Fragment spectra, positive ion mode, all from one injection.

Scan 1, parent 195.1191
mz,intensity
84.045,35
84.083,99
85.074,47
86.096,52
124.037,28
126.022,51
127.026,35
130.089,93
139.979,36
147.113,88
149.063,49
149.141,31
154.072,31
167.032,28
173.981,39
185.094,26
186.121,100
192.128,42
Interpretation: No confident match or formula. RT = 0.7 min

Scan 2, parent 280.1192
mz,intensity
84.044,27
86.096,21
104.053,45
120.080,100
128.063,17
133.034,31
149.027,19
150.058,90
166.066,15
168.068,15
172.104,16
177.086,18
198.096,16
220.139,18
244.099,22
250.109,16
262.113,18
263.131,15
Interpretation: Tentative formulas, best first: C11H22NO5S+, score 0.23. Losses from the precursor: CH2O to 250.109, 2 H2O to 244.099. Low-mass fragments fit 86.096 C5H12N+. Possible markers: 86.096 (leucine or isoleucine immonium). RT = 1.4 min

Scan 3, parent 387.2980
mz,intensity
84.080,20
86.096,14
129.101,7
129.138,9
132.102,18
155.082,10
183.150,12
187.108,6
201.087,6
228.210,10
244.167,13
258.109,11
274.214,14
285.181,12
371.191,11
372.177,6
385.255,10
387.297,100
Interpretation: Low-mass fragments fit 129.138 C7H17N2+, 86.096 C5H12N+, 84.080 C5H10N+. Possible markers: 86.096 (leucine or isoleucine immonium), 84.080 (lysine or pipecolate immonium). RT = 1.9 min

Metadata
Species: Mus musculus
Instrument: maXis
Preparation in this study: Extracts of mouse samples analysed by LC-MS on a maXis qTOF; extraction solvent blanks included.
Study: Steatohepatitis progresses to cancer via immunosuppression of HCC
Tags: HCC, NAFLD, NASH
Accession: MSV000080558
